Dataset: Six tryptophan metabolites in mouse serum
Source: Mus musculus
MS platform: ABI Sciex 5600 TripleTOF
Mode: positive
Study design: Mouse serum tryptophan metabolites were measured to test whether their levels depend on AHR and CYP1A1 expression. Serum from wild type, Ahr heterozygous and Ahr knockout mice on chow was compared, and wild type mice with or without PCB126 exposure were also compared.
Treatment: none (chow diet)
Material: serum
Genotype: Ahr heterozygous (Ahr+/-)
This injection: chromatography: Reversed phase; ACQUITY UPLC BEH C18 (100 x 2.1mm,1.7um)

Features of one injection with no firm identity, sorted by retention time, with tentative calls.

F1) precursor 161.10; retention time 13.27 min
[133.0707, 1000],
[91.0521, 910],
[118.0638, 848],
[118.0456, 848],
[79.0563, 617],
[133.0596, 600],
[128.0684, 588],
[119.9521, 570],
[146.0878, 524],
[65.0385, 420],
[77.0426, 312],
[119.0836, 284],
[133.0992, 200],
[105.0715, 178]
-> Unknown.

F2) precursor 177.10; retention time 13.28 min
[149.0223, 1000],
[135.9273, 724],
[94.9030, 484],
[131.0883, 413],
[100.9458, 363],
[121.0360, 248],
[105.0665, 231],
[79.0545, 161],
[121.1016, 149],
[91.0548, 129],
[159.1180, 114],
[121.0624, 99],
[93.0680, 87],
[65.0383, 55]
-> By mass alone: 79.0545 C6H7+, 65.0383 C5H5+.

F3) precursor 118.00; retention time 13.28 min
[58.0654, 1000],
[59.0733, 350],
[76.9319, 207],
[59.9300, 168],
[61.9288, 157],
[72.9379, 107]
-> Likely inorganic or metal-containing ion. A better scan would help confirm this. Estimated probability 0.78. The spectrum may be mixed.

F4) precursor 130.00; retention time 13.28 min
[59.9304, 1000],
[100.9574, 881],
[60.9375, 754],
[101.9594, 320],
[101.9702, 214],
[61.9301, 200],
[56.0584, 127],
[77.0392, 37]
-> Likely inorganic or metal-containing ion. Estimated probability 0.80.

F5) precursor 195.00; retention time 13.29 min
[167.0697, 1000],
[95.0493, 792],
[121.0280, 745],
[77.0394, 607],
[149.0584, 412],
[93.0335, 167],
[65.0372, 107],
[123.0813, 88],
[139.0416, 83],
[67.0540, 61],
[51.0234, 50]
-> By mass alone: 121.0280 C7H5O2+.

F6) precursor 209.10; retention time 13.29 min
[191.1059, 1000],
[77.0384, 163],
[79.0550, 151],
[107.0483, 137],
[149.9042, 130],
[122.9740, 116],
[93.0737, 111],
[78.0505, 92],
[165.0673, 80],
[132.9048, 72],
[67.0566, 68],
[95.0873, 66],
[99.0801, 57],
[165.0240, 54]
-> Likely inorganic or metal-containing ion. A better scan would help confirm this. Estimated probability 0.78.

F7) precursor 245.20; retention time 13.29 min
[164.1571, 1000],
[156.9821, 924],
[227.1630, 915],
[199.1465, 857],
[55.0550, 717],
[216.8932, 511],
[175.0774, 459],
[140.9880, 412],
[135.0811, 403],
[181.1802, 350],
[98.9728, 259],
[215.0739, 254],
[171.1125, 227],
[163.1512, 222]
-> Likely inorganic or metal-containing ion. A better scan would help confirm this. Estimated probability 0.78.

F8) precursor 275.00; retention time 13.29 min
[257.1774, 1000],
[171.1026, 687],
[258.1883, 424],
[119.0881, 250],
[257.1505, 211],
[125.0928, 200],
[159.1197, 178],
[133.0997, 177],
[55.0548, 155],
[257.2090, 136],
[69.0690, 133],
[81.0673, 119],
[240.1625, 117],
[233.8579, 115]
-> Unknown.

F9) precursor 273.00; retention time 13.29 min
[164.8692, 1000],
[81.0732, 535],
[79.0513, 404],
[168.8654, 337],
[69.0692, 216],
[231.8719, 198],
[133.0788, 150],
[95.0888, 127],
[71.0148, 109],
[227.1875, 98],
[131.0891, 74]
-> Likely inorganic or metal-containing ion. A better scan would help confirm this. Estimated probability 0.78.

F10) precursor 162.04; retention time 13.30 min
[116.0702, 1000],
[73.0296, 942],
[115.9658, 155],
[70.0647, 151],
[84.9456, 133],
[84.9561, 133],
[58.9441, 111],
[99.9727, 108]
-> No confident match or formula.

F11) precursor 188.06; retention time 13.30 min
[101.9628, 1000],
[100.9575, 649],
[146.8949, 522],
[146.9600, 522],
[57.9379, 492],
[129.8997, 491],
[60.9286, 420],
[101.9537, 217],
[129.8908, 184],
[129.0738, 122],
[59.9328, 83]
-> Likely inorganic or metal-containing ion. Estimated probability 0.80.

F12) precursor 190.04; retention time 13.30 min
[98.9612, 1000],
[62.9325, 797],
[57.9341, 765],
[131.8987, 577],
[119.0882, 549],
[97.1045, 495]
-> Likely inorganic or metal-containing ion. A better scan would help confirm this. Estimated probability 0.78.

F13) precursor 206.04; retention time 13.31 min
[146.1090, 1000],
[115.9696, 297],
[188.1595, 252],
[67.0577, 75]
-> Likely inorganic or metal-containing ion. A better scan would help confirm this. Estimated probability 0.78.

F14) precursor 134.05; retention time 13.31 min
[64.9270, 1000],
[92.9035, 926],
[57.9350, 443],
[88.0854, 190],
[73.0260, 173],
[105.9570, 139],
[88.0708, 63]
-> Likely inorganic or metal-containing ion. Estimated probability 0.80.

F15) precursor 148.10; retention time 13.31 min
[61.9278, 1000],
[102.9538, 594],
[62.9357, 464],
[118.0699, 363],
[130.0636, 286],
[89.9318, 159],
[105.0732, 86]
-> Likely inorganic or metal-containing ion. Estimated probability 0.80.

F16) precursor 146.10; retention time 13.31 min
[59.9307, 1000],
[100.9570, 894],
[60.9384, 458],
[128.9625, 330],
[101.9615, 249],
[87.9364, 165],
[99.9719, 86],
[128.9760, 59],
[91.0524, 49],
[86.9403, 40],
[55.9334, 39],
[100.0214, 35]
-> Likely inorganic or metal-containing ion. Estimated probability 0.80.

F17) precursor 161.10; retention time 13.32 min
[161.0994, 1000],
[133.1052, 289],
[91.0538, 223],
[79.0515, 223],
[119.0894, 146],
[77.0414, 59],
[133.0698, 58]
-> Unassigned.

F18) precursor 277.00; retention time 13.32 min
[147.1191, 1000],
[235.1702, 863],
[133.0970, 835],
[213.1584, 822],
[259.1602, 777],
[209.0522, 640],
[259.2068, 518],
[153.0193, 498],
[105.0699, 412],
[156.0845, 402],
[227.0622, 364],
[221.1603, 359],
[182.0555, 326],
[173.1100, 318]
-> No confident match or formula.

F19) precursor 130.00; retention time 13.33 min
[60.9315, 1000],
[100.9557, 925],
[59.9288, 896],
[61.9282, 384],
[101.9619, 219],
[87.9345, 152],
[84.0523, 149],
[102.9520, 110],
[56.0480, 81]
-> Likely inorganic or metal-containing ion. Estimated probability 0.80.

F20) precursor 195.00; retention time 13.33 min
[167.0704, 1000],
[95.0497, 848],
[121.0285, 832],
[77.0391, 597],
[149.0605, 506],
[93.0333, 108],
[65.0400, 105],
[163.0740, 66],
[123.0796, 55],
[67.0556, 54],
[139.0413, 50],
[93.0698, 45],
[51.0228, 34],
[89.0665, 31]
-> No confident match or formula.

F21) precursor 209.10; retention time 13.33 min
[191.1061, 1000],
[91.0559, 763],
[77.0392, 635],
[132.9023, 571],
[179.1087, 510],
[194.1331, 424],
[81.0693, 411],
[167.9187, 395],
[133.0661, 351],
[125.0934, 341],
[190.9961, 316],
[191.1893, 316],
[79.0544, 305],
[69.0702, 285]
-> Likely inorganic or metal-containing ion. A better scan would help confirm this. Estimated probability 0.78.

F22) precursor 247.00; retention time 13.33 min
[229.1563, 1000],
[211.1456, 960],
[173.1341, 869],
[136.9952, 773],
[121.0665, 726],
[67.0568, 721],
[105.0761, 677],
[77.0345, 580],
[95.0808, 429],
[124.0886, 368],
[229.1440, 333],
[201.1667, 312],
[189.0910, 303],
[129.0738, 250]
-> Likely inorganic or metal-containing ion. A better scan would help confirm this. Estimated probability 0.78.

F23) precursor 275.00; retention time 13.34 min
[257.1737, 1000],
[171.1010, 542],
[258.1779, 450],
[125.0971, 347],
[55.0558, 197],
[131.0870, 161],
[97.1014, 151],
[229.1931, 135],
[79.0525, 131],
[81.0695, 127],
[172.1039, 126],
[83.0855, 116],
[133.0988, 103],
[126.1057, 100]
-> No confident match or formula.

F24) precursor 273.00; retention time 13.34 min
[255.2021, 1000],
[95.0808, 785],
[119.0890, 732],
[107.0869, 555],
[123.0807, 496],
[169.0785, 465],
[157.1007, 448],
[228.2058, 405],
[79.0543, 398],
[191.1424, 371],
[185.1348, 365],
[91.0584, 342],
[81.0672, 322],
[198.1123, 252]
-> Likely inorganic or metal-containing ion. A better scan would help confirm this. Estimated probability 0.78.

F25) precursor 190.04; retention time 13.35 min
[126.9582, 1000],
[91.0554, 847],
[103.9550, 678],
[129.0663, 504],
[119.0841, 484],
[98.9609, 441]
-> Likely inorganic or metal-containing ion. A better scan would help confirm this. Estimated probability 0.78.

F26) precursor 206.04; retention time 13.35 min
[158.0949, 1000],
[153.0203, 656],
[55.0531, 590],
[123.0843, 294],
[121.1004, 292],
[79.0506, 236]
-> Likely inorganic or metal-containing ion. A better scan would help confirm this. Estimated probability 0.78.

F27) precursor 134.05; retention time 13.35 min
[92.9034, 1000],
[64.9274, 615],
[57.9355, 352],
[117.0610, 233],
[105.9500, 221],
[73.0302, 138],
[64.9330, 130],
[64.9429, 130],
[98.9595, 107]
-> Likely inorganic or metal-containing ion. Estimated probability 0.80.

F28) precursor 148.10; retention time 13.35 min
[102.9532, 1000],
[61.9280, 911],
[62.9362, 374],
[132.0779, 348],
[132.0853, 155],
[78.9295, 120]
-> Likely inorganic or metal-containing ion. Estimated probability 0.80.

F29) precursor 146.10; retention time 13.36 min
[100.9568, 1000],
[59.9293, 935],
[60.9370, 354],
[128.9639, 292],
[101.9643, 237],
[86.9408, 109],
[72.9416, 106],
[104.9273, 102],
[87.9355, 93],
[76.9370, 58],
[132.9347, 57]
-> Likely inorganic or metal-containing ion. Estimated probability 0.80.
